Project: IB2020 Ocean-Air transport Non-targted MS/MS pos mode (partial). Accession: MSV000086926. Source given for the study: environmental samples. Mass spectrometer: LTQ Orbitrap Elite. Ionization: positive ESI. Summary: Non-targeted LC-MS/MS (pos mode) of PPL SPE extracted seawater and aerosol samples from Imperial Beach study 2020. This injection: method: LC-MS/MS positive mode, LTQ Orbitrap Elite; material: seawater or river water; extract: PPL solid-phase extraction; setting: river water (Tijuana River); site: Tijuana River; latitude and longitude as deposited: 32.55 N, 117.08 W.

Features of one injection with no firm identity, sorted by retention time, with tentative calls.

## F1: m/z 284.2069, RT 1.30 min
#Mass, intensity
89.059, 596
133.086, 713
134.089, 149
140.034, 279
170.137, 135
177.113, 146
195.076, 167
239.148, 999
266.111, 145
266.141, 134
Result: C12H30NO6+; most likely C12H26O6 as [M+NH4]+. No structure assigned. A better scan would help confirm this.
Chance of each structure for C12H26O6 [M+NH4]+: 3,6,9,12,15-Pentaoxaheptadecan-1-ol, CCOCCOCCOCCOCCOCCO, p=0.49; something else, p=0.51
Peak assignments: 239.148 C10H23O6+; 133.086 C6H13O3+; 89.059 C4H9O2+

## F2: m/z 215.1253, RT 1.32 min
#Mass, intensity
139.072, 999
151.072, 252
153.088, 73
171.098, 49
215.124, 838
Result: Tentatively 2-N,4-N-bis(methoxymethyl)-1,3,5-triazine-2,4,6-triamine, COCNc1nc(N)nc(NCOC)n1 or a related isomer (C7H14N6O2, [M+H]+).
Chance of each structure for C7H14N6O2 [M+H]+: 2-N,2-N-bis(methoxymethyl)-1,3,5-triazine-2,4,6-triamine, COCN(COC)c1nc(N)nc(N)n1, p=0.30; 2-N,4-N-bis(methoxymethyl)-1,3,5-triazine-2,4,6-triamine, COCNc1nc(N)nc(NCOC)n1, p=0.30; something else, p=0.40

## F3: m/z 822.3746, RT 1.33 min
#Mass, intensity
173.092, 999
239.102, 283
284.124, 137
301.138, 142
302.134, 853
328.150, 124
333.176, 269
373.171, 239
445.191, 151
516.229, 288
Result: Tentative composition C33H56N7O17+.
Peak assignments: 445.191 C18H29N4O9+; 373.171 C15H25N4O7+; 284.124 C13H14N7O+; 173.092 C7H13N2O3+

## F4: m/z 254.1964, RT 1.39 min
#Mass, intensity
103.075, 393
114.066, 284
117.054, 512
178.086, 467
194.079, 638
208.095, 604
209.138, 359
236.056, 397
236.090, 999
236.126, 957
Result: Tentative composition C11H28NO5+. The call may need more than this one scan.

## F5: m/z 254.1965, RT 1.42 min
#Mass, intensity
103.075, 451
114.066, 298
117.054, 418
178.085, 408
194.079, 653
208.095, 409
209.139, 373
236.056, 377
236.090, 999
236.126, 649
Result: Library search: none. No formula scored well. Low-mass fragments fit 114.066 C4H8N3O+.

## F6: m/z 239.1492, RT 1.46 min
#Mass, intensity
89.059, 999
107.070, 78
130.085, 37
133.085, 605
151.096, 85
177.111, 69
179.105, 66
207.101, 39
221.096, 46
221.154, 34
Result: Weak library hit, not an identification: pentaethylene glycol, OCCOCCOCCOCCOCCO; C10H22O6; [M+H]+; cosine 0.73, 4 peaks. Ranked ion formulas (unconfirmed): C10H23O6+ (score 0.81, explains 50%). Top candidate: [M+H]+ of C10H22O6. Assuming C10H23O6+: peaks explained: 177.111 C8H17O4+, 151.096 C6H15O4+, 133.085 C6H13O3+, 107.070 C4H11O3+, 89.059 C4H9O2+.

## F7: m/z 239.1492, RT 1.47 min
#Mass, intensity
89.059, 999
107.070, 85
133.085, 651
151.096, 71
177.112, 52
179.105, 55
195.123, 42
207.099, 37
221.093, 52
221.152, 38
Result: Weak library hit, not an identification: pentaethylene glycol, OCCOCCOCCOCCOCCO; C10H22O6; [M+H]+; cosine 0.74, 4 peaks. Ranked ion formulas (unconfirmed): C10H23O6+ (score 0.84, explains 53%). Top candidate: [M+H]+ of C10H22O6. Assuming C10H23O6+: main product ions: 177.112 C8H17O4+, 151.096 C6H15O4+, 133.085 C6H13O3+, 107.070 C4H11O3+, 89.059 C4H9O2+.

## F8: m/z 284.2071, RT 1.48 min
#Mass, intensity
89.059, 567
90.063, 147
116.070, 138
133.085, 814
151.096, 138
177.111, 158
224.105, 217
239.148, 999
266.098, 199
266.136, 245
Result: C12H30NO6+; most likely C12H26O6 as [M+NH4]+. No structure assigned. Class: Organooxygen compounds. A better scan would help confirm this.
Chance of each structure for C12H26O6 [M+NH4]+: 3,6,9,12,15-Pentaoxaheptadecan-1-ol, CCOCCOCCOCCOCCOCCO, p=0.49; something else, p=0.51
Peak assignments: 239.148 C10H23O6+; 151.096 C6H15O4+; 133.085 C6H13O3+; 89.059 C4H9O2+

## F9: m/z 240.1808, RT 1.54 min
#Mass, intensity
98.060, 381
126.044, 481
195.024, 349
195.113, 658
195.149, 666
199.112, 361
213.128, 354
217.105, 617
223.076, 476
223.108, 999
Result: The ion is C10H26NO5+. A better scan would help confirm this. Much of the strong signal is not assigned to this ion.

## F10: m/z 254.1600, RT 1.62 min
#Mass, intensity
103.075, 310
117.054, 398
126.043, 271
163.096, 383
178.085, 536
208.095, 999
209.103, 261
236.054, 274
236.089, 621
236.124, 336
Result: The ion is C10H24NO6+. A better scan would help confirm this.

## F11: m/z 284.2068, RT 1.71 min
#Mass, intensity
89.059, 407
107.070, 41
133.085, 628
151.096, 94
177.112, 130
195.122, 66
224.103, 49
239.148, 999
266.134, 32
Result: [M+NH4]+ of C12H26O6; best candidate, uncertain: 3,6,9,12,15-Pentaoxaheptadecan-1-ol, CCOCCOCCOCCOCCOCCO. Class: Organooxygen compounds.
Chance of each structure for C12H26O6 [M+NH4]+: 3,6,9,12,15-Pentaoxaheptadecan-1-ol, CCOCCOCCOCCOCCOCCO, p=0.54; something else, p=0.46
Peak assignments: 239.148 C10H23O6+; 195.122 C8H19O5+; 151.096 C6H15O4+; 133.085 C6H13O3+; 107.070 C4H11O3+; 89.059 C4H9O2+

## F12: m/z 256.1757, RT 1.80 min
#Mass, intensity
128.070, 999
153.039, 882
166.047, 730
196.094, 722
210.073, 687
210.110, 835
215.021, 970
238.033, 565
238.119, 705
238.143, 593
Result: Tentative composition C10H26NO6+. This ion alone may not settle the call.

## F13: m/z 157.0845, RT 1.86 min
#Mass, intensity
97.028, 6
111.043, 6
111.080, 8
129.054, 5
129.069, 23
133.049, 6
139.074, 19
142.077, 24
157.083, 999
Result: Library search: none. No formula scored well. Low-mass fragments fit 129.054 C6H9O3+, 111.080 C7H11O+, 111.043 C6H7O2+, 97.028 C5H5O2+.

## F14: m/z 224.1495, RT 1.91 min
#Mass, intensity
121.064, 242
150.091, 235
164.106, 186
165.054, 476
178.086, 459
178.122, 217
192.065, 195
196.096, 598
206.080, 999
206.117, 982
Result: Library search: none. No formula scored well. Low-mass fragments fit 164.106 C10H14NO+, 150.091 C9H12NO+.

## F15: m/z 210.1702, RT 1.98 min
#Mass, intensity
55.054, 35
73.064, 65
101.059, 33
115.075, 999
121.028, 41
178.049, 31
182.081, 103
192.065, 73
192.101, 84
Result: Tentative composition C9H24NO4+. This ion alone may not settle the call.
Peak assignments: 115.075 C6H11O2+; 73.064 C4H9O+

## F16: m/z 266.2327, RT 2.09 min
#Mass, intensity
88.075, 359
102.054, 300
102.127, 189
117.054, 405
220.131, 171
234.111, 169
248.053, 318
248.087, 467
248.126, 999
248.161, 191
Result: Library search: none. No formula scored well. Low-mass fragments fit 102.127 C6H16N+.

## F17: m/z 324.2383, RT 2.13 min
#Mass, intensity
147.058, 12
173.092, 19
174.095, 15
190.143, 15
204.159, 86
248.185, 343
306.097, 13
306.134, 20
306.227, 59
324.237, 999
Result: C15H34NO6+; most likely C15H33NO6 as [M+H]+. No structure assigned.
Chance of each structure for C15H33NO6 [M+H]+: CC(O)COCCN(CCOCC(C)O)CCOCC(C)O, p=0.41; OCCCOCCN(CCOCCCO)CCOCCCO, p=0.06; something else, p=0.53
Peak assignments: 324.237 C15H34NO6+ precursor; 248.185 C12H26NO4+; 204.159 C10H22NO3+; 190.143 C9H20NO3+

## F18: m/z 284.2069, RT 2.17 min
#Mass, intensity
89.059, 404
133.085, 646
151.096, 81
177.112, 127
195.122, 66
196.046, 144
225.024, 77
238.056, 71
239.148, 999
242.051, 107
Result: [M+NH4]+ of C12H26O6; best candidate, uncertain: 3,6,9,12,15-Pentaoxaheptadecan-1-ol, CCOCCOCCOCCOCCOCCO. Class: Organooxygen compounds.
Chance of each structure for C12H26O6 [M+NH4]+: 3,6,9,12,15-Pentaoxaheptadecan-1-ol, CCOCCOCCOCCOCCOCCO, p=0.52; something else, p=0.48
Peak assignments: 239.148 C10H23O6+; 195.122 C8H19O5+; 151.096 C6H15O4+; 133.085 C6H13O3+; 89.059 C4H9O2+

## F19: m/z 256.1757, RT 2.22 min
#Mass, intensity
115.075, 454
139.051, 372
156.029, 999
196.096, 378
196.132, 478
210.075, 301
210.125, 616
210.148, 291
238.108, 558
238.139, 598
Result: Tentative composition C10H26NO6+. This ion alone may not settle the call.

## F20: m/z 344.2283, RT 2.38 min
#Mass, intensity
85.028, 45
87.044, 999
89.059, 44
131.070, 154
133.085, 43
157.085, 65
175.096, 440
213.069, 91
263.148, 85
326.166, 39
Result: [M+NH4]+ of C14H30O8, probably heptaethylene glycol, OCCOCCOCCOCCOCCOCCOCCO. Class: Organooxygen compounds.
Chance of each structure for C14H30O8 [M+NH4]+: heptaethylene glycol, OCCOCCOCCOCCOCCOCCOCCO, p=0.78; something else, p=0.22
Peak assignments: 263.148 C12H23O6+; 175.096 C8H15O4+; 157.085 C8H13O3+; 133.085 C6H13O3+ (piece *CCOCCOCCO); 131.070 C6H11O3+; 89.059 C4H9O2+ (piece *CCOCCO); 87.044 C4H7O2+; 85.028 C4H5O2+

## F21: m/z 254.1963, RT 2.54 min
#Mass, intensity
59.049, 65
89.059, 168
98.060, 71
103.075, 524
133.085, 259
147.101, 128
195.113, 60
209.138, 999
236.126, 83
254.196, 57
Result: C11H28NO5+; most likely C11H24O5 as [M+NH4]+. No structure assigned. Class: Organooxygen compounds.
Chance of each structure for C11H24O5 [M+NH4]+: 1-[2-[2-(2-ethoxyethoxy)ethoxy]ethoxy]-2-methoxyethane, CCOCCOCCOCCOCCOC, p=0.21; something else, p=0.79
Peak assignments: 254.196 C11H28NO5+ precursor; 209.138 C9H21O5+; 133.085 C6H13O3+; 103.075 C5H11O2+; 89.059 C4H9O2+; 59.049 C3H7O+

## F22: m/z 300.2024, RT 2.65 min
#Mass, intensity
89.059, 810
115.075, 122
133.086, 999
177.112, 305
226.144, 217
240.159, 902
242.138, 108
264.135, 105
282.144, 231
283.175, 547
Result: [M+NH4]+ of C12H26O7; best candidate, uncertain: Hexaethylene glycol, OCCOCCOCCOCCOCCOCCO.
Chance of each structure for C12H26O7 [M+NH4]+: Hexaethylene glycol, OCCOCCOCCOCCOCCOCCO, p=0.53; something else, p=0.47
Peak assignments: 283.175 C12H27O7+; 133.086 C6H13O3+; 115.075 C6H11O2+; 89.059 C4H9O2+

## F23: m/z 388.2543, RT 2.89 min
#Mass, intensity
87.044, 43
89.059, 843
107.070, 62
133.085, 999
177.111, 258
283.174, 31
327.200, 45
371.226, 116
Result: [M+NH4]+ of C16H34O9, probably Octaethylene glycol, OCCOCCOCCOCCOCCOCCOCCOCCO. Class: Organooxygen compounds.
Chance of each structure for C16H34O9 [M+NH4]+: Octaethylene glycol, OCCOCCOCCOCCOCCOCCOCCOCCO, p=0.89; something else, p=0.11
Peak assignments: 371.226 C16H35O9+; 327.200 C14H31O8+ (piece *OCCOCCOCCOCCOCCOCCOCCO); 177.111 C8H17O4+ (piece *CCOCCOCCOCCO); 133.085 C6H13O3+ (piece *CCOCCOCCO); 107.070 C4H11O3+ (piece *OCCOCCO); 89.059 C4H9O2+ (piece *CCOCCO); 87.044 C4H7O2+

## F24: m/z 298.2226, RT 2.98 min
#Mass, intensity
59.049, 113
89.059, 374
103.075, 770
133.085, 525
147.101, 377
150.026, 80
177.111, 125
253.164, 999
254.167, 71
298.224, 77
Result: Tentative composition C13H32NO6+.
Peak assignments: 298.224 C13H32NO6+ precursor; 253.164 C11H25O6+; 147.101 C7H15O3+; 133.085 C6H13O3+; 103.075 C5H11O2+; 89.059 C4H9O2+; 59.049 C3H7O+

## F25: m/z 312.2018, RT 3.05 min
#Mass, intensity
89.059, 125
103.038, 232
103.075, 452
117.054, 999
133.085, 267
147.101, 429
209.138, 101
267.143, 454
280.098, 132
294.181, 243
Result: C13H30NO7+; most likely C13H26O7 as [M+NH4]+. No structure assigned.
Chance of each structure for C13H26O7 [M+NH4]+: COCCOCCOCCOCCOCCC(=O)OC, p=0.47; CCOC(=O)COCCOCCOCCOCCOC, p=0.04; something else, p=0.49
Peak assignments: 267.143 C11H23O7+; 209.138 C9H21O5+; 147.101 C7H15O3+; 133.085 C6H13O3+; 117.054 C5H9O3+; 103.075 C5H11O2+; 103.038 C4H7O3+; 89.059 C4H9O2+

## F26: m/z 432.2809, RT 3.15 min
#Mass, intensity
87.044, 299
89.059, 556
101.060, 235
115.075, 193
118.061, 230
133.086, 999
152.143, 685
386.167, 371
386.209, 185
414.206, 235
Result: The ion is C18H42NO10+. Class: Organooxygen compounds. A better scan would help confirm this.
Peak assignments: 152.143 C10H18N+; 133.086 C6H13O3+; 115.075 C6H11O2+; 101.060 C5H9O2+; 89.059 C4H9O2+; 87.044 C4H7O2+

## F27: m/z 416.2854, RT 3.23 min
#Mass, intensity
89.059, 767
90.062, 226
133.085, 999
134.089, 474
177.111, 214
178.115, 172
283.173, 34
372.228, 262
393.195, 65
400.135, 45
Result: C18H42NO9+; most likely C18H38O9 as [M+NH4]+. No structure assigned. Class: Organooxygen compounds.
Chance of each structure for C18H38O9 [M+NH4]+: 3,6,9,12,15,18,21,24-octaoxahexacosan-1-ol, CCOCCOCCOCCOCCOCCOCCOCCOCCO, p=0.48; OCCOCCOCCOCCCCOCCOCCOCCOCCO, p=0.06; something else, p=0.46
Peak assignments: 177.111 C8H17O4+; 133.085 C6H13O3+; 89.059 C4H9O2+

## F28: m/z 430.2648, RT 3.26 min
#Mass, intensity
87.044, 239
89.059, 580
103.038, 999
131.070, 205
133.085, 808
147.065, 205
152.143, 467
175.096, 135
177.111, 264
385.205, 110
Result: Tentative composition C18H40NO10+.
Peak assignments: 385.205 C16H33O10+; 177.111 C8H17O4+; 175.096 C8H15O4+; 152.143 C10H18N+; 147.065 C6H11O4+; 133.085 C6H13O3+; 131.070 C6H11O3+; 103.038 C4H7O3+; 89.059 C4H9O2+; 87.044 C4H7O2+

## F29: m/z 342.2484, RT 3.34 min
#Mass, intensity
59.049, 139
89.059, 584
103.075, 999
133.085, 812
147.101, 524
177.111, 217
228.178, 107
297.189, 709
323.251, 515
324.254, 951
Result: C15H36NO7+; most likely C15H32O7 as [M+NH4]+. No structure assigned.
Peak assignments: 297.189 C13H29O7+; 177.111 C8H17O4+; 147.101 C7H15O3+; 133.085 C6H13O3+; 103.075 C5H11O2+; 89.059 C4H9O2+; 59.049 C3H7O+

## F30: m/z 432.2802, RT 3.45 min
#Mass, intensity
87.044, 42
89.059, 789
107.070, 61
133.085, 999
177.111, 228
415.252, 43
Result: [M+NH4]+ of C18H38O10, probably Nonaethylene glycol, OCCOCCOCCOCCOCCOCCOCCOCCOCCO. Class: Organooxygen compounds.
Chance of each structure for C18H38O10 [M+NH4]+: Nonaethylene glycol, OCCOCCOCCOCCOCCOCCOCCOCCOCCO, p=0.88; something else, p=0.12
Peak assignments: 415.252 C18H39O10+; 177.111 C8H17O4+ (piece *CCOCCOCCOCCO); 133.085 C6H13O3+ (piece *CCOCCOCCO); 107.070 C4H11O3+ (piece *OCCOCCO); 89.059 C4H9O2+ (piece *CCOCCO); 87.044 C4H7O2+
